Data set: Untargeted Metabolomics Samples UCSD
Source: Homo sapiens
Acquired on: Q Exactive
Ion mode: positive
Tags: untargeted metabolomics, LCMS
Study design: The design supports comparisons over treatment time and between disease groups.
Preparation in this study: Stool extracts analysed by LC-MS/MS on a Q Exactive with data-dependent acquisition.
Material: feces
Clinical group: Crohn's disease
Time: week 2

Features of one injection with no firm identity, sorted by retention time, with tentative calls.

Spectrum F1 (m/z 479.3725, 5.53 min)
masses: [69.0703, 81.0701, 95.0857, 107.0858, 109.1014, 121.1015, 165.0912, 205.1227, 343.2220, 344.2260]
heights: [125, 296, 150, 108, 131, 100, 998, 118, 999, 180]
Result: C29H51O5+; most likely C29H50O5 as [M+H]+. No structure assigned. Likely class: Prenol lipids.
Structure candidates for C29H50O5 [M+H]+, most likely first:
Cc1c(C)c2c(c(C)c1O)CCC(C)(CCCC(C)CCCC(C)(O)CCC(O)C(C)(C)O)O2, p=28%
Cc1c(C)c2c(c(C)c1O)CCC(C)(CCCC(CO)CCCC(CO)CCCC(C)CO)O2, p=8%
CCC(O)C(O)CCC(C)(O)CCCC(C)CCCC1(C)CCc2c(C)c(O)c(C)c(C)c2O1, p=7%
none of these, p=57%
Annotated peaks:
205.1227 = C13H17O2+
165.0912 = C10H13O2+
121.1015 = C9H13+
109.1014 = C8H13+
107.0858 = C8H11+
95.0857 = C7H11+
81.0701 = C6H9+
69.0703 = C5H9+

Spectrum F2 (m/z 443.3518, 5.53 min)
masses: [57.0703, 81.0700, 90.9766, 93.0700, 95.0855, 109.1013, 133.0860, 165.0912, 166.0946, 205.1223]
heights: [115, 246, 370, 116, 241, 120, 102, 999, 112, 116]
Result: C29H47O3+; most likely C29H46O3 as [M+H]+. No structure assigned.
Structure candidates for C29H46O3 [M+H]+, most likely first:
CC(C)=CCCC(C)=CCCC(C)=CCCC(C)(O)CCc1c(C)c(O)c(C)c(C)c1O, p=17%
CC(C)=CCCC(C)=CCCC(C)=CCCC(C)(O)CCc1c(C)c(C)c(O)c(O)c1C, p=5%
none of these, p=78%
Annotated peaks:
205.1223 = C13H17O2+
165.0912 = C10H13O2+
109.1013 = C8H13+
95.0855 = C7H11+
93.0700 = C7H9+
81.0700 = C6H9+
57.0703 = C4H9+

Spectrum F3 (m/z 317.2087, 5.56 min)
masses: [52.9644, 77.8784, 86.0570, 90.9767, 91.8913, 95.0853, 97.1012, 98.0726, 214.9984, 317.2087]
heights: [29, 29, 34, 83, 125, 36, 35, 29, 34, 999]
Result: Composition C18H30NaO3+; not identified further. Another ion of the same compound would help confirm this.

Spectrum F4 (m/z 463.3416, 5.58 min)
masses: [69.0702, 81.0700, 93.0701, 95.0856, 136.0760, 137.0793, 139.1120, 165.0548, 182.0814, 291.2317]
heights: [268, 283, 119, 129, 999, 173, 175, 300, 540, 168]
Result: Composition C28H47O5+; not identified further. This scan alone may not settle the call.

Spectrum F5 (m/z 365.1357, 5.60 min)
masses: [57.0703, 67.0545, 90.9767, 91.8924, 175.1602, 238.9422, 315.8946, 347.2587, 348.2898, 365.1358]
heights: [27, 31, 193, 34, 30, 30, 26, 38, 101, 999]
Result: Low-mass fragments fit 67.0545 C5H7+, 57.0703 C4H9+. No confident formula. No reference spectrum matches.

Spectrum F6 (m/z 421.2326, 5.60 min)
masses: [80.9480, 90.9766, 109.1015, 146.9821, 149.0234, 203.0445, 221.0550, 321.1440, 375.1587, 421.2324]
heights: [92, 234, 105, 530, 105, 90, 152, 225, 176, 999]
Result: Tentatively Tri(butoxyethyl)phosphate, CCCCOCCOP(=O)(OCCOCCCC)OCCOCCCC (C18H39O7P, [M+Na]+). Likely class: Organic phosphoric acids and derivatives.
Structure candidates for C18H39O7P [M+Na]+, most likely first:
Tri(butoxyethyl)phosphate, CCCCOCCOP(=O)(OCCOCCCC)OCCOCCCC, p=62%
none of these, p=38%
Annotated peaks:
421.2324 = C18H39NaO7P+ (precursor)
321.1440 = C12H27NaO6P+
221.0550 = C6H15NaO5P+
203.0445 = C6H13NaO4P+
146.9821 = C2H5NaO4P+
109.1015 = C8H13+

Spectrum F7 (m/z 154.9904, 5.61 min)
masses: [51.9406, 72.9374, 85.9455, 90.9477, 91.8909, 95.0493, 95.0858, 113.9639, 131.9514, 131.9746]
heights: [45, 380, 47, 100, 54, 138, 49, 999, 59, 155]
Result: Reads as inorganic or metal-containing ion.

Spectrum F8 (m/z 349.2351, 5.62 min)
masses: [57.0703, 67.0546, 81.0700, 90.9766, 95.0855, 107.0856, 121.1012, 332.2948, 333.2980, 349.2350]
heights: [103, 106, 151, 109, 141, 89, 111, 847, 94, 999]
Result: Best ion formula, uncertain: C19H34NaO4+. Another ion of the same compound would help confirm this.

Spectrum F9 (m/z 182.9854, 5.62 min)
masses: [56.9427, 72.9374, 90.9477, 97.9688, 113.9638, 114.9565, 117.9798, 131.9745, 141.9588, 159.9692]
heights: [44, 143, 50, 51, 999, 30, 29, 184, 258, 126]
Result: Reads as inorganic or metal-containing ion.

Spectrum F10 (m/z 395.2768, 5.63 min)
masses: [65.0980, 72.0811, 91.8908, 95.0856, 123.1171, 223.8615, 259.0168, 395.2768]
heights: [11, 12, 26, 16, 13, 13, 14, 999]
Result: Composition C21H40NaO5+; not identified further. Another ion of the same compound would help confirm this.

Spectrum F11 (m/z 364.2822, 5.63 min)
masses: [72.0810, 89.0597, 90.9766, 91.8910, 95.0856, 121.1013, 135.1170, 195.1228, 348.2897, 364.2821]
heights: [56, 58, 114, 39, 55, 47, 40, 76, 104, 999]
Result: Best ion formula, uncertain: C20H39NNaO3+. Another ion of the same compound would help confirm this.
Annotated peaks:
364.2821 = C20H39NNaO3+ (precursor)
135.1170 = C10H15+
121.1013 = C9H13+
95.0856 = C7H11+
72.0810 = C4H10N+

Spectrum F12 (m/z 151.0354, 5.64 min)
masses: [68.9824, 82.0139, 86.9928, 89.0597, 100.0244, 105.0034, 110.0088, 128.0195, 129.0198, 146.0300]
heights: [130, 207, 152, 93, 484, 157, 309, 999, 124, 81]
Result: Reads as magnesium adduct ion (MgC5H7N2O2+).

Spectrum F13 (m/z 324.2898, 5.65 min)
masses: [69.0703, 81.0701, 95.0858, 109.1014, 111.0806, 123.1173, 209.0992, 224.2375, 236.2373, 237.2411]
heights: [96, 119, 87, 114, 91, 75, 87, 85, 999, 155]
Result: Probably Cer 20:1;O2, C20H39NO3, as [M+H-H2O]+.
Annotated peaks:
236.2373 = C16H30N+
224.2375 = C15H30N+
123.1173 = C9H15+
111.0806 = C7H11O+
109.1014 = C8H13+
95.0858 = C7H11+
81.0701 = C6H9+
69.0703 = C5H9+

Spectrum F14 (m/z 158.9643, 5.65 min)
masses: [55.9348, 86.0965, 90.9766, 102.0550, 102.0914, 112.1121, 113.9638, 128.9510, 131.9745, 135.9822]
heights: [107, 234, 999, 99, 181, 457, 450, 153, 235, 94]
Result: Reads as inorganic or metal-containing ion.

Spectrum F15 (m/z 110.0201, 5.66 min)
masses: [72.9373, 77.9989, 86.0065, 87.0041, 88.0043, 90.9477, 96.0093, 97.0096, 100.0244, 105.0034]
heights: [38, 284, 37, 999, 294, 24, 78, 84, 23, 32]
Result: Reads as magnesium adduct ion (MgC2H4N3O+).

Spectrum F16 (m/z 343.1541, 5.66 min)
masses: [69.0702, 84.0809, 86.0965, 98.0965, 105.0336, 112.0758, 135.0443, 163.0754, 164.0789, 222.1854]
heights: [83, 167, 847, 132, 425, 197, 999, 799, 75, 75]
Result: Low-mass fragments fit 112.0758 C6H10NO+, 98.0965 C6H12N+, 86.0965 C5H12N+, 84.0809 C5H10N+, 69.0702 C5H9+. Possible markers: 86.0965 (leucine or isoleucine immonium), 84.0809 (lysine or pipecolate immonium). No confident formula. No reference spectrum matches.

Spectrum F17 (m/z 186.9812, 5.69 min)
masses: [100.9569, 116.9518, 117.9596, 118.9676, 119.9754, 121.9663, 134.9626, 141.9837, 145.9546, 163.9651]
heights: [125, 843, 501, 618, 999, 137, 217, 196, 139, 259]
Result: Reads as inorganic or metal-containing ion.

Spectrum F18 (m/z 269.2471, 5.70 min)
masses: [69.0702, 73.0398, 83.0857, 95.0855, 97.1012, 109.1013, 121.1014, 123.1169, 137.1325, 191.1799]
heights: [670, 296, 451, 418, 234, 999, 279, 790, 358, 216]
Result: C17H33O2+; most likely C17H32O2 as [M+H]+. No structure assigned.
Structure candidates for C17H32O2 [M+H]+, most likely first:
CC(O)CC1C(C)(O)CCC2C(C)(C)CCCC21C, p=16%
none of these, p=84%
Annotated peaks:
191.1799 = C14H23+
137.1325 = C10H17+
123.1169 = C9H15+
121.1014 = C9H13+
109.1013 = C8H13+
97.1012 = C7H13+
95.0855 = C7H11+
83.0857 = C6H11+
69.0702 = C5H9+

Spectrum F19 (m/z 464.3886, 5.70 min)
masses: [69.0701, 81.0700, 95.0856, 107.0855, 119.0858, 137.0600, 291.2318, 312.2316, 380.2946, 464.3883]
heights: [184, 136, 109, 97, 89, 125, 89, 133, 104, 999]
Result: Tentative formulas, best first: C32H50NO+ (score 0.62, explains 75%). Assuming C32H50NO+: peaks explained: 380.2946 C26H38NO+, 312.2316 C21H30NO+, 119.0858 C9H11+, 107.0855 C8H11+, 95.0856 C7H11+, 81.0700 C6H9+, 69.0701 C5H9+. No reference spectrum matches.

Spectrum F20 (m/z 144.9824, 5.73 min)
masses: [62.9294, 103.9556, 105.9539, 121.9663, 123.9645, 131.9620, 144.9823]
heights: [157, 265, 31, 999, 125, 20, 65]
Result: Reads as inorganic or metal-containing ion.

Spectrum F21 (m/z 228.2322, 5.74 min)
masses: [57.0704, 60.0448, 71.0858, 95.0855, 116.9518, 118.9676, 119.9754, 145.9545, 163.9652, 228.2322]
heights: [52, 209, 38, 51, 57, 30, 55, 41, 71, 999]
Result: C14H30NO+; most likely C14H29NO as [M+H]+. No structure assigned. This scan alone may not settle the call.
Structure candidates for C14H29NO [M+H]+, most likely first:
N-dodecylacetamide, CCCCCCCCCCCCNC(C)=O, p=39%
none of these, p=61%
Annotated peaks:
228.2322 = C14H30NO+ (precursor)
95.0855 = C7H11+
71.0858 = C5H11+
60.0448 = C2H6NO+
57.0704 = C4H9+

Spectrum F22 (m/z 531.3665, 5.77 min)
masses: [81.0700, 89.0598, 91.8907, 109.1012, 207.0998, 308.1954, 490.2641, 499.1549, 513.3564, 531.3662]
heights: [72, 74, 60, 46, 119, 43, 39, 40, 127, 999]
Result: Best ion formula, uncertain: C30H52NaO6+. This scan alone may not settle the call.
Structure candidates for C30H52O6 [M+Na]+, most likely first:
2alpha,3beta,12alpha,21,24(R),25-Hexahydroxylanost-8-ene, CC(C)(O)C(O)CCC(CO)C1CCC2(C)C3=C(CC(O)C12C)C1(C)CC(O)C(O)C(C)(C)C1CC3, p=23%
none of these, p=77%
Annotated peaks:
531.3662 = C30H52NaO6+ (precursor)
513.3564 = C30H50NaO5+
207.0998 = C10H16NaO3+
109.1012 = C8H13+
81.0700 = C6H9+

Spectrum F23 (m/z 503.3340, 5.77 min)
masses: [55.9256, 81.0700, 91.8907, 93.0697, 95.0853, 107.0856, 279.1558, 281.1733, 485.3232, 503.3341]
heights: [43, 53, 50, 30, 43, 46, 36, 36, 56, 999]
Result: Best ion formula, uncertain: C28H48NaO6+.
Annotated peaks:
503.3341 = C28H48NaO6+ (precursor)
485.3232 = C28H46NaO5+
281.1733 = C14H26NaO4+
107.0856 = C8H11+
95.0853 = C7H11+
93.0697 = C7H9+
81.0700 = C6H9+

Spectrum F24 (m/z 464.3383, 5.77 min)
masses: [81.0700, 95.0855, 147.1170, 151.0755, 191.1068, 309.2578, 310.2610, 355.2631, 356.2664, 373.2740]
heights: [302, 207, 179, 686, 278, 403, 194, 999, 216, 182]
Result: Mass differences fit C3H9NO2 to 373.2740. Low-mass fragments fit 147.1170 C11H15+, 95.0855 C7H11+, 81.0700 C6H9+. Tentative formulas, best first: C27H46NO5+ (score 0.16, explains 84%). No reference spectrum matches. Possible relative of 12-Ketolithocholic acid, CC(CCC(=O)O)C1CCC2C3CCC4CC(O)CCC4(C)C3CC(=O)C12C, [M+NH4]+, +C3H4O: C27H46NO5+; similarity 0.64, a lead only.

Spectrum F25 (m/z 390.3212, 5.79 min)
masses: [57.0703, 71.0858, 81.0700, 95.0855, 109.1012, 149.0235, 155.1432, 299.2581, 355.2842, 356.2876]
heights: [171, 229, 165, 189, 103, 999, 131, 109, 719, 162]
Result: C21H44NO5+; most likely C21H40O5 as [M+NH4]+. No structure assigned.
Annotated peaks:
355.2842 = C21H39O4+
299.2581 = C18H35O3+
155.1432 = C10H19O+
109.1012 = C8H13+
95.0855 = C7H11+
81.0700 = C6H9+
71.0858 = C5H11+
57.0703 = C4H9+

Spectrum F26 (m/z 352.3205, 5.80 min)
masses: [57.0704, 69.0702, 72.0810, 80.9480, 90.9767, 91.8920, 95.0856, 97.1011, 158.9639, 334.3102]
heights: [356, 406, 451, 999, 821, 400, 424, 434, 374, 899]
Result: Best ion formula, uncertain: C22H42NO2+. Some main peaks are unassigned, so the spectrum may be mixed.

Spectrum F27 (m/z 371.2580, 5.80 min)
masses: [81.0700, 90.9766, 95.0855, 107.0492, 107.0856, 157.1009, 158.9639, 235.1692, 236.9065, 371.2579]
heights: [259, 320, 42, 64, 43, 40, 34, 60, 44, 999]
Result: Best ion formula, uncertain: C24H35O3+.
Structure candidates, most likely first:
3-oxochola-4,6-dien-24-oate, CC(CCC(=O)O)C1CCC2C3C=CC4=CC(=O)CCC4(C)C3CCC12C as [M+H]+, p=13%
CC(CCC(=O)O)C1CCC2C3C(=O)C=C4C=CCCC4(C)C3CCC12C as [M+H]+ (in silico), p=6%
CC12CCC(O)CC1=CC(=O)C1C2CCC2(C)C1CC(O)C2C1=CCCC1 as [M+H]+, p=4%
3beta-Hydroxy-7-oxochol-5-en-24-oic Acid, CC(CCC(=O)O)C1CCC2C3C(=O)C=C4CC(O)CCC4(C)C3CCC12C as [M+H-H2O]+, p=4%
none of these, p=73%
Annotated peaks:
371.2579 = C24H35O3+ (precursor)
235.1692 = C15H23O2+
157.1009 = C12H13+
107.0856 = C8H11+
107.0492 = C7H7O+
95.0855 = C7H11+
81.0700 = C6H9+

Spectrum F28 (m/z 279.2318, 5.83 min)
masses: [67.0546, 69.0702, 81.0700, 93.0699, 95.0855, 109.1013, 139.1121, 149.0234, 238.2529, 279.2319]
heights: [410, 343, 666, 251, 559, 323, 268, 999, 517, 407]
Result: Composition C18H31O2+; not identified further.
Annotated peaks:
279.2319 = C18H31O2+ (precursor)
139.1121 = C9H15O+
109.1013 = C8H13+
95.0855 = C7H11+
93.0699 = C7H9+
81.0700 = C6H9+
69.0702 = C5H9+
67.0546 = C5H7+

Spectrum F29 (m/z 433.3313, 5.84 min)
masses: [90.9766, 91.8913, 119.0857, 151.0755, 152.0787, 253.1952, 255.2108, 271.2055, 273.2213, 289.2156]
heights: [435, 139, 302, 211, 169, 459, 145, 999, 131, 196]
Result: C27H45O4+; most likely C27H44O4 as [M+H]+. No structure assigned.
Structure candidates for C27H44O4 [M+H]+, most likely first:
Gitogenin, CC1CCC2(OC1)OC1CC3C4CCC5CC(O)C(O)CC5(C)C4CCC3(C)C1C2C, p=18%
CC1CCC2(OC1)OC1CC3C4CCC5C(O)C(O)CCC5(C)C4CCC3(C)C1C2C, p=11%
5beta-spirostan-1beta,3alpha-diol, CC1CCC2(OC1)OC1CC3C4CCC5CC(O)CC(O)C5(C)C4CCC3(C)C1C2C, p=7%
Chlorogenin, CC1CCC2(OC1)OC1CC3C4CC(O)C5CC(O)CCC5(C)C4CCC3(C)C1C2C, p=4%
none of these, p=60%
Annotated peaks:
289.2156 = C19H29O2+
273.2213 = C19H29O+
271.2055 = C19H27O+
255.2108 = C19H27+
151.0755 = C9H11O2+
119.0857 = C9H11+

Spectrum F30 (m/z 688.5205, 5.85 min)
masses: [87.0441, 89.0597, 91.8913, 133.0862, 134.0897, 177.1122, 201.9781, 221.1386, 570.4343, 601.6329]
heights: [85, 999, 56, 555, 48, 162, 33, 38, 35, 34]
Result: C34H74NO12+; most likely C34H70O12 as [M+NH4]+. No structure assigned.
Structure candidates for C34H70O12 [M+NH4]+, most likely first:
CCCCCCCCCCCCOCCOCCOCCOCCOCCOCCOCCOCCOCCOCCOCCO, p=36%
CCCCCCCCCCC(C)OCCOCCOCCOCCOCCOCCOCCOCCOCCOCCOCCO (in silico), p=4%
none of these, p=60%
Annotated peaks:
177.1122 = C8H17O4+
133.0862 = C6H13O3+
89.0597 = C4H9O2+
87.0441 = C4H7O2+

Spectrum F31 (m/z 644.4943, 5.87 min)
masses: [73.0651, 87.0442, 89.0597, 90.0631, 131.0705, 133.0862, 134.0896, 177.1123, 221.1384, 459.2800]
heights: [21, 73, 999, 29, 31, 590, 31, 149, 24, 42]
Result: C32H70NO11+; most likely C32H66O11 as [M+NH4]+. No structure assigned. Likely class: Organooxygen compounds.
Structure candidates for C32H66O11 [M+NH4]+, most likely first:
CCCCCCCCCCCCOCCOCCOCCOCCOCCOCCOCCOCCOCCOCCO, p=37%
CC(C)CC(C)CC(CC(C)C)OCCOCCOCCOCCOCCOCCOCCOCCOCCOCCO, p=6%
CCCCCCCCCCC(C)OCCOCCOCCOCCOCCOCCOCCOCCOCCOCCO (in silico), p=4%
none of these, p=53%
Annotated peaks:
459.2800 = C20H43O11+
177.1123 = C8H17O4+
133.0862 = C6H13O3+
89.0597 = C4H9O2+
87.0442 = C4H7O2+

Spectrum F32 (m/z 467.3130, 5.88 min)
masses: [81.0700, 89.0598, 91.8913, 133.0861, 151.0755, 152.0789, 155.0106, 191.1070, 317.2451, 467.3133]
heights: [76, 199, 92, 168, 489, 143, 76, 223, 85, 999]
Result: C28H44NaO4+; most likely C28H44O4 as [M+Na]+. No structure assigned. Likely class: Prenol lipids.
Annotated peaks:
467.3133 = C28H44NaO4+ (precursor)
317.2451 = C19H34NaO2+
191.1070 = C12H15O2+
151.0755 = C9H11O2+
81.0700 = C6H9+

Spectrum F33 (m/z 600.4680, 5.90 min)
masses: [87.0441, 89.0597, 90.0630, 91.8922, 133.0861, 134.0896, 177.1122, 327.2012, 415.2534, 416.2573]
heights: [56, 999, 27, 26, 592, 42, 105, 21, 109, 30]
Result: [M+NH4]+ of C30H62O10; probably Polidocanol, CCCCCCCCCCCCOCCOCCOCCOCCOCCOCCOCCOCCOCCO or a near isomer. Likely class: Organooxygen compounds.
Structure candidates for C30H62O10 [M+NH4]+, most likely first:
Polidocanol, CCCCCCCCCCCCOCCOCCOCCOCCOCCOCCOCCOCCOCCO, p=85%
none of these, p=15%
Annotated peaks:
415.2534 = C18H39O10+
177.1122 = C8H17O4+
133.0861 = C6H13O3+
89.0597 = C4H9O2+
87.0441 = C4H7O2+

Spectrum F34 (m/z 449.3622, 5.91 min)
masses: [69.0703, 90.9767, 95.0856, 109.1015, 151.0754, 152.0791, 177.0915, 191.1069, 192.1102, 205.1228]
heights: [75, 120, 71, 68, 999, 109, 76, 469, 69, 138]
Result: Best ion formula, uncertain: C28H49O4+.
Annotated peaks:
205.1228 = C13H17O2+
191.1069 = C12H15O2+
177.0915 = C11H13O2+
151.0754 = C9H11O2+
109.1015 = C8H13+
95.0856 = C7H11+
69.0703 = C5H9+
